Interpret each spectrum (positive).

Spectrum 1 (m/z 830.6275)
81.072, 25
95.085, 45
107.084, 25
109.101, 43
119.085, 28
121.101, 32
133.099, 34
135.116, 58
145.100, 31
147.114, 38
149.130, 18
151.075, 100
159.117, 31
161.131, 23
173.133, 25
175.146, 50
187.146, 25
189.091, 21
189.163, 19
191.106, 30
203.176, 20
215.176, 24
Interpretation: Small ions: 159.117 C12H15+, 119.085 C9H11+, 109.101 C8H13+, 95.085 C7H11+. tR 18.7 min.

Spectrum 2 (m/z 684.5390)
71.084, 4 <C5H11+>
113.131, 4
135.117, 4
149.059, 15 <C9H9O2+>
177.053, 8 <C10H9O3+>
179.032, 4
195.064, 5 <C10H11O4+>
221.044, 31 <C11H9O5+>
239.054, 100 <C11H11O6+>
240.059, 8
241.070, 11 <C11H13O6+>
257.064, 36 <C11H13O7+>
295.117, 25 <C15H19O6+>
313.126, 65 <C15H21O7+>
314.131, 6
315.141, 3
351.173, 10
369.190, 11 <C19H29O7+>
425.250, 39
426.256, 4
481.311, 5
537.379, 14
Interpretation: Ion formula probably C39H74NO8+. Estimated probability 0.65. tR 18.7 min.

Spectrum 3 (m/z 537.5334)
181.122, 1
253.264, 1
271.273, 1
281.294, 34 <C18H37N2+>
281.340, 1
282.277, 46 <C18H36NO+>
283.282, 5
299.303, 70 <C18H39N2O+>
300.307, 8
309.320, 1
519.533, 1
520.523, 1
537.531, 100 <C34H69N2O2+ precursor>
Interpretation: Tentatively N-[2-(hexadecanoylamino)ethyl]hexadecanamide, CCCCCCCCCCCCCCCC(=O)NCCNC(=O)CCCCCCCCCCCCCCC or a related isomer (C34H68N2O2, [M+H]+). Estimated probability 0.67. tR 19.1 min.
Structure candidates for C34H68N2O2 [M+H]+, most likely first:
N-[2-(hexadecanoylamino)ethyl]hexadecanamide, CCCCCCCCCCCCCCCC(=O)NCCNC(=O)CCCCCCCCCCCCCCC, p=67%
none of these, p=33%

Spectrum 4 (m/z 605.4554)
93.070, 14 <C7H9+>
107.085, 19 <C8H11+>
109.099, 19
119.085, 18 <C9H11+>
121.101, 19
135.116, 28
145.101, 15 <C11H13+>
147.115, 19
149.132, 24
161.132, 24
163.147, 25 <C12H19+>
175.147, 22
177.163, 18 <C13H21+>
187.145, 15
201.163, 19 <C15H21+>
215.178, 22 <C16H23+>
261.220, 37 <C18H29O+>
271.240, 55
313.272, 100 <C19H37O3+>
335.256, 63 <C21H35O3+>
573.482, 95
574.479, 14
Interpretation: Ion formula probably C40H61O4+. Estimated probability 0.78. tR 18.8 min.

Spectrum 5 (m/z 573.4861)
81.070, 9 <C6H9+>
91.054, 4 <C7H7+>
93.069, 5 <C7H9+>
95.085, 11 <C7H11+>
97.105, 4
105.069, 3 <C8H9+>
107.086, 10 <C8H11+>
119.084, 3
121.101, 4
123.117, 4
135.114, 10
147.115, 4
149.132, 3
161.129, 6
163.146, 4
175.151, 4
187.147, 3 <C14H19+>
239.235, 11 <C16H31O+>
261.224, 6
271.238, 4
407.360, 5
573.485, 100 <C37H65O4+ precursor>
Interpretation: Ion formula probably C37H65O4+. Estimated probability 0.83. tR 18.8 min.

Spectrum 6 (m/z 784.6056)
95.086, 6 <C7H11+>
109.100, 13 <C8H13+>
119.089, 4
135.116, 7
147.121, 4
155.106, 4
173.125, 7
229.145, 4
259.202, 5
261.219, 19 <C18H29O+>
279.081, 12
297.098, 9
317.253, 4
335.260, 4
353.152, 5 <C25H21O2+>
409.218, 9
489.354, 100 <C30H49O5+>
490.360, 17
595.471, 30 <C39H63O4+>
596.476, 10
767.575, 6
784.603, 35 <C48H82NO7+ precursor>
Interpretation: Ion formula probably C48H82NO7+. tR 18.9 min.

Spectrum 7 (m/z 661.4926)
87.042, 20
99.080, 26 <C6H11O+>
108.086, 8
115.074, 15 <C6H11O2+>
117.090, 48 <C6H13O2+>
119.085, 13 <C9H11+>
121.099, 11
135.112, 10
147.113, 9
151.078, 9
165.090, 100 <C10H13O2+>
166.126, 19
175.133, 32 <C9H19O3+>
189.158, 15
195.101, 28 <C11H15O3+>
233.182, 12
261.212, 10
349.253, 14
365.272, 10
483.357, 10 <C30H47N2O3+>
626.479, 9
644.574, 13
Interpretation: Ion formula probably C42H65N2O4+. Another ion of the same compound would help confirm this. Estimated probability 0.78. tR 18.7 min.

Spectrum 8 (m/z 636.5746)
85.101, 34 <C6H13+>
95.085, 26 <C7H11+>
109.100, 31
113.132, 24 <C8H17+>
117.090, 43 <C6H13O2+>
127.148, 24 <C9H19+>
141.163, 22 <C10H21+>
147.116, 28
149.131, 26
155.179, 26 <C11H23+>
161.132, 25
163.147, 26 <C12H19+>
169.193, 32
175.137, 35
203.178, 30 <C15H23+>
253.287, 66 <C18H37+>
311.329, 86 <C21H43O+>
369.369, 100
600.503, 36
601.518, 36
619.546, 76 <C36H75O7+>
636.572, 45 <C36H78NO7+ precursor>
Interpretation: Ion C36H78NO7+, likely [M+NH4]+ of C36H74O7; structure open. A better scan would help confirm this. Estimated probability 0.77. tR 18.8 min.
Structure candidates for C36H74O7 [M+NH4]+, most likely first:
CCCCCCCCCCCCCCCCCCOCC(C)OCC(C)OCC(C)OCC(C)OCC(C)OCC(C)O (in silico), p=15%
none of these, p=85%

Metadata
Source given for the study: eudicotyledons
Mass spectrometer: Maxis II q-TOF
Preparation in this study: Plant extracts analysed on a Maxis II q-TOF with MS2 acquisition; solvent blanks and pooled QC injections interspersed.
Dataset: Various plant parts
Tags: Euphorbia, LC-MS
